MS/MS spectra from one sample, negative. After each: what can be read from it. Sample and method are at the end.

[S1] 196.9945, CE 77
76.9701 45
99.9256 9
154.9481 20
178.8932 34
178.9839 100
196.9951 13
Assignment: Reads as inorganic or metal-containing ion. RT = 17.2 min

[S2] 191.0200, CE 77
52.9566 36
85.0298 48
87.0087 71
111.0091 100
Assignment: Tentatively Citric acid, O=C(O)CC(O)(CC(=O)O)C(=O)O or a related isomer (C6H8O7, [M-H]-). RT = 17.2 min.
Annotated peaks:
111.0091 C5H3O3- loss of CH4O4
87.0087 C3H3O3-
85.0298 C4H5O2-
Possible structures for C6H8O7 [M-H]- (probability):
Citric acid, O=C(O)CC(O)(CC(=O)O)C(=O)O: 48%
2-(dioxiran-3-ylmethyl)-2-hydroxybutanedioic acid, O=C(O)CC(O)(CC1OO1)C(=O)O: 10%
Glucaro-1,4-lactone, O=C1OC(C(O)C(=O)O)C(O)C1O: 3%
something else: 39%

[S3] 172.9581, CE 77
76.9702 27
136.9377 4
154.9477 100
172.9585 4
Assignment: Best ion formula, uncertain: C2H5O5S2-. This ion alone may not settle the call. RT = 17.2 min.
Annotated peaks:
172.9585 C2H5O5S2- precursor
154.9477 C2H3O4S2- loss of H2O
136.9377 C2HO3S2- loss of 2 H2O
76.9702 CHO2S- loss of CH4O3S

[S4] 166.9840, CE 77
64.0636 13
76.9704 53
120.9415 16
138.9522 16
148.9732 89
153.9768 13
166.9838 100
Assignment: Reads as inorganic or metal-containing ion. RT = 17.2 min

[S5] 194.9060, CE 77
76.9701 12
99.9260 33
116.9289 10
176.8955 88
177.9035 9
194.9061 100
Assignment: Reads as inorganic or metal-containing ion. RT = 17.2 min

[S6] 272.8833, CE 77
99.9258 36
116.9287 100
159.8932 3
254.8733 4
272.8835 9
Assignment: Reads as inorganic or metal-containing ion. This scan alone may not settle the call. RT = 17.2 min

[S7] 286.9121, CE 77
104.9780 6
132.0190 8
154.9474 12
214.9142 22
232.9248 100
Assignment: Reads as inorganic or metal-containing ion. This scan alone may not settle the call. RT = 17.2 min

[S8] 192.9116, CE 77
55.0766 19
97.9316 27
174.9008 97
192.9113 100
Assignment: Reads as inorganic or metal-containing ion. This scan alone may not settle the call. RT = 17.2 min

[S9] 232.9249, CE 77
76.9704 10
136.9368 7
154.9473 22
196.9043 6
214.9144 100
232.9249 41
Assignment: Reads as inorganic or metal-containing ion. RT = 17.2 min

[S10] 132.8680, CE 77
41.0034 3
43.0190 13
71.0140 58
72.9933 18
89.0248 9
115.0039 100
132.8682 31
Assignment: No confident formula. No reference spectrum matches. The spectrum may be mixed. RT = 17.2 min

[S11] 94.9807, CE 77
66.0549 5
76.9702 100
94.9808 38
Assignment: The ion is CH3O3S-. This scan alone may not settle the call. RT = 17.2 min.
Annotated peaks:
94.9808 CH3O3S- precursor
76.9702 CHO2S- loss of H2O
Possible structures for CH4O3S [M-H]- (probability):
Methanesulfonic acid, CS(=O)(=O)O: 23%
C=S(=O)(O)O: 3%
something else: 74%

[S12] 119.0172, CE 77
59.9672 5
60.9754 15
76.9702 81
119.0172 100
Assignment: Best ion formula, uncertain: C4H7O2S-. RT = 17.2 min.
Annotated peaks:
119.0172 C4H7O2S- precursor
76.9702 CHO2S- loss of C3H6
60.9754 CHOS- loss of C3H6O

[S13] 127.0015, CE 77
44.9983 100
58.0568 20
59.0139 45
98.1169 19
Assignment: Likely salt cluster ion: C3H4O4Na-. This scan alone may not settle the call. RT = 17.2 min

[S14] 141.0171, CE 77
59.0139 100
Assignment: Best ion formula, uncertain: C4H6NaO4-. This ion alone may not settle the call. RT = 17.2 min.
Annotated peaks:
59.0139 C2H3O2- loss of C2H3NaO2

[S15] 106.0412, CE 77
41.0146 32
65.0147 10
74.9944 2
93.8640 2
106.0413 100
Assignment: C5H4N3-; most likely C5H5N3 as [M-H]-. No structure assigned. RT = 17.2 min.
Annotated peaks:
106.0413 C5H4N3- precursor
65.0147 C3HN2- loss of C2H3N

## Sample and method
Mass spectrometer: Thermo Orbitrap Exploris 240
Preparation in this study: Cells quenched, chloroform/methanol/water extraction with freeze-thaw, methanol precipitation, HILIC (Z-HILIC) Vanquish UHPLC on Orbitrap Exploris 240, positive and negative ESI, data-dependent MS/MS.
Run type: pooled QC
Run details: material: Bacterial cells
Title: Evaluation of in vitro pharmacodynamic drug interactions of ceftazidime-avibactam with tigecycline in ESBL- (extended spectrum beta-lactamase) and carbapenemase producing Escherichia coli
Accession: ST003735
